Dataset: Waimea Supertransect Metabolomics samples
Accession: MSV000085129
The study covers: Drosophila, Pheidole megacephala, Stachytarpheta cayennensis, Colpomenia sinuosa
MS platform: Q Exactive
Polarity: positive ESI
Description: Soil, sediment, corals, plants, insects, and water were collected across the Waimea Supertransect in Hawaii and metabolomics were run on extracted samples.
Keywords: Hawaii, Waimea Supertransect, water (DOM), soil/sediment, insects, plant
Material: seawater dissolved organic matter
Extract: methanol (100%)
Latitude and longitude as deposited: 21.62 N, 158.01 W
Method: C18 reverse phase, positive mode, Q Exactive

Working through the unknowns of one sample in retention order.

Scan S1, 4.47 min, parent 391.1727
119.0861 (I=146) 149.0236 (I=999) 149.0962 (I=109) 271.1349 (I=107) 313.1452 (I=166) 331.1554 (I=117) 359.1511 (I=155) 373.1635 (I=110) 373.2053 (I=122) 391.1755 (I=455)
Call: Tentative composition C19H28NaO7+. This ion alone may not settle the call.
Fragment ions: m/z 119.0861 C9H11+; m/z 149.0236 C8H5O3+; m/z 149.0962 C10H13O+; m/z 271.1349 C17H19O3+; m/z 313.1452 C19H21O4+ loss of H7NaO3; m/z 331.1554 C19H23O5+ loss of H5NaO2; m/z 373.1635 C19H26NaO6+ loss of H2O; m/z 391.1755 precursor

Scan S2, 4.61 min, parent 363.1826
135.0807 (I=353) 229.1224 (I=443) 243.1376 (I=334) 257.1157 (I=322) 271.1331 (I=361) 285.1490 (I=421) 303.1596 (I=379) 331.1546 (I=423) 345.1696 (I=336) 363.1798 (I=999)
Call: C20H27O6+; most likely C20H26O6 as [M+H]+. No structure assigned.
Fragment ions: m/z 135.0807 C9H11O+; m/z 229.1224 C15H17O2+; m/z 271.1331 C17H19O3+ loss of C3H8O3; m/z 285.1490 C18H21O3+ loss of C2H6O3; m/z 303.1596 C18H23O4+ loss of C2H4O2; m/z 331.1546 C19H23O5+ loss of CH4O; m/z 363.1798 precursor

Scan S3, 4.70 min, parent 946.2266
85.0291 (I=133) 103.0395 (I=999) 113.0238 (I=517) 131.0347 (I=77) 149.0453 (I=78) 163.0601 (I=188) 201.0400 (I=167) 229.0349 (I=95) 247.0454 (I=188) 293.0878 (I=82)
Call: Low-mass fragments fit 149.0453 C5H9O5+, 131.0347 C5H7O4+, 113.0238 C5H5O3+, 103.0395 C4H7O3+, 85.0291 C4H5O2+.

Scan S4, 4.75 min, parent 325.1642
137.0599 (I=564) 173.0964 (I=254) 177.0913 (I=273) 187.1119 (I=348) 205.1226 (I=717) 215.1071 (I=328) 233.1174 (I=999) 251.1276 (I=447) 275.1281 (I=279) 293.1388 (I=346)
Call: C17H25O6+; most likely C17H24O6 as [M+H]+. No structure assigned.
Fragment ions: m/z 137.0599 C8H9O2+; m/z 173.0964 C12H13O+; m/z 177.0913 C11H13O2+; m/z 187.1119 C13H15O+; m/z 205.1226 C13H17O2+; m/z 215.1071 C14H15O2+; m/z 233.1174 C14H17O3+ loss of C3H8O3; m/z 275.1281 C16H19O4+ loss of CH6O2; m/z 293.1388 C16H21O5+ loss of CH4O

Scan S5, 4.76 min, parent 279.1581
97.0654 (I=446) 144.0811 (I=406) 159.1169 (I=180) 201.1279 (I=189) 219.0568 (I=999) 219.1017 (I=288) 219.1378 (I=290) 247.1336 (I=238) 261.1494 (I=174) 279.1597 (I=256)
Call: Tentative composition C16H23O4+.
Fragment ions: m/z 97.0654 C6H9O+; m/z 159.1169 C12H15+; m/z 201.1279 C14H17O+ loss of C2H6O3; m/z 219.1017 C13H15O3+ loss of C3H8O; m/z 247.1336 C15H19O3+ loss of CH4O; m/z 261.1494 C16H21O3+ loss of H2O; m/z 279.1597 precursor

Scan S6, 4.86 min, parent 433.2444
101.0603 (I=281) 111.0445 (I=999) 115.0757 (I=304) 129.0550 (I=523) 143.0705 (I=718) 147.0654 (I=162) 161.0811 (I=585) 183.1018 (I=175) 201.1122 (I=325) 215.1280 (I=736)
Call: C21H37O9+; most likely C21H36O9 as [M+H]+. No structure assigned.
Fragment ions: m/z 101.0603 C5H9O2+; m/z 111.0445 C6H7O2+; m/z 115.0757 C6H11O2+; m/z 129.0550 C6H9O3+; m/z 143.0705 C7H11O3+; m/z 147.0654 C6H11O4+; m/z 161.0811 C7H13O4+; m/z 183.1018 C10H15O3+; m/z 201.1122 C10H17O4+; m/z 215.1280 C11H19O4+

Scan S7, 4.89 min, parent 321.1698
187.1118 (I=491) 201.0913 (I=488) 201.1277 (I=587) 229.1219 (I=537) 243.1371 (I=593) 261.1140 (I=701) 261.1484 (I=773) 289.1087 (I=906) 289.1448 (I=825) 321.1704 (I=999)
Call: The ion is C18H25O5+.
Fragment ions: m/z 187.1118 C13H15O+; m/z 201.0913 C13H13O2+; m/z 201.1277 C14H17O+; m/z 261.1140 C15H17O4+ loss of C3H8O; m/z 289.1448 C17H21O4+ loss of CH4O; m/z 321.1704 precursor

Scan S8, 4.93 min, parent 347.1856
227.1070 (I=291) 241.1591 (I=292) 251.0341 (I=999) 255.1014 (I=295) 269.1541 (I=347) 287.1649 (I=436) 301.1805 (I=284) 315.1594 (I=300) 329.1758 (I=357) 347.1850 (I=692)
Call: The ion is C20H27O5+.
Fragment ions: m/z 227.1070 C15H15O2+; m/z 241.1591 C17H21O+; m/z 269.1541 C18H21O2+ loss of C2H6O3; m/z 287.1649 C18H23O3+ loss of C2H4O2; m/z 301.1805 C19H25O3+ loss of CH2O2; m/z 315.1594 C19H23O4+ loss of CH4O; m/z 329.1758 C20H25O4+ loss of H2O; m/z 347.1850 precursor

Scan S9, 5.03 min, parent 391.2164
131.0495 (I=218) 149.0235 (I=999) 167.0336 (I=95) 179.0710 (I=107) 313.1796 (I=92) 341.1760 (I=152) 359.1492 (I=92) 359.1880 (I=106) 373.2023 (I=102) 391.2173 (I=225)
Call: No annotation.

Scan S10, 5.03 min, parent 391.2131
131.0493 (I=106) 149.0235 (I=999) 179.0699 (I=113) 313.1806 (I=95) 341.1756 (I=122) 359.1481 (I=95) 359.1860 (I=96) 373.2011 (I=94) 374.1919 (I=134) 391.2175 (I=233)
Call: C22H31O6+; most likely C22H30O6 as [M+H]+. No structure assigned.
Fragment ions: m/z 131.0493 C9H7O+; m/z 149.0235 C8H5O3+; m/z 313.1806 C20H25O3+ loss of C2H6O3; m/z 341.1756 C21H25O4+ loss of CH6O2; m/z 359.1860 C21H27O5+ loss of CH4O; m/z 373.2011 C22H29O5+ loss of H2O; m/z 391.2175 precursor

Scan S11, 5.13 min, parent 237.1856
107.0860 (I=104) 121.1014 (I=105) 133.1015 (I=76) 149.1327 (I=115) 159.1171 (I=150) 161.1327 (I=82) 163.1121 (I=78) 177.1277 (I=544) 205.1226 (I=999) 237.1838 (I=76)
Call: The ion is C15H25O2+.
Fragment ions: m/z 107.0860 C8H11+; m/z 121.1014 C9H13+; m/z 133.1015 C10H13+; m/z 149.1327 C11H17+ loss of C4H8O2; m/z 159.1171 C12H15+ loss of C3H10O2; m/z 161.1327 C12H17+ loss of C3H8O2; m/z 163.1121 C11H15O+ loss of C4H10O; m/z 177.1277 C12H17O+ loss of C3H8O; m/z 237.1838 precursor

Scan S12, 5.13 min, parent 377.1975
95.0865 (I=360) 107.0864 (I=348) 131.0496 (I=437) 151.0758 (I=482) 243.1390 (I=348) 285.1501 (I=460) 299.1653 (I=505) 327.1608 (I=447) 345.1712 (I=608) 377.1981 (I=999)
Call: Tentative composition C21H29O6+.
Fragment ions: m/z 95.0865 C7H11+; m/z 107.0864 C8H11+; m/z 131.0496 C9H7O+; m/z 151.0758 C9H11O2+; m/z 243.1390 C16H19O2+; m/z 285.1501 C18H21O3+ loss of C3H8O3; m/z 299.1653 C19H23O3+ loss of C2H6O3; m/z 327.1608 C20H23O4+ loss of CH6O2; m/z 345.1712 C20H25O5+ loss of CH4O; m/z 377.1981 precursor

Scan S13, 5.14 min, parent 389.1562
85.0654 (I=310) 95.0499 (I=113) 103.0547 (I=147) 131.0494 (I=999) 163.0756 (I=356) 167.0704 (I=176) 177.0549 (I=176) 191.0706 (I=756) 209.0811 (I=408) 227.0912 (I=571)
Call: Low-mass fragments fit 103.0547 C8H7+, 95.0499 C6H7O+, 85.0654 C5H9O+.

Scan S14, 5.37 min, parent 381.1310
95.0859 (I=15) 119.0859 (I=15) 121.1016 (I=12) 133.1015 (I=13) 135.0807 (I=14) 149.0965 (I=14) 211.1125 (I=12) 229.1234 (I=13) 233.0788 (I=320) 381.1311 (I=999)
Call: Tentative composition C20H22NaO6+.
Fragment ions: m/z 95.0859 C7H11+; m/z 119.0859 C9H11+; m/z 133.1015 C10H13+; m/z 135.0807 C9H11O+; m/z 149.0965 C10H13O+; m/z 229.1234 C15H17O2+; m/z 233.0788 C11H14NaO4+; m/z 381.1311 precursor

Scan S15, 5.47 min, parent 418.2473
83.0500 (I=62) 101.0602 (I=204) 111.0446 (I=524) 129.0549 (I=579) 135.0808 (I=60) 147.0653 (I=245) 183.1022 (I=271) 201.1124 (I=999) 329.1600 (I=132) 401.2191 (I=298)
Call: Low-mass fragments fit 135.0808 C9H11O+, 111.0446 C6H7O2+, 101.0602 C5H9O2+, 83.0500 C5H7O+.
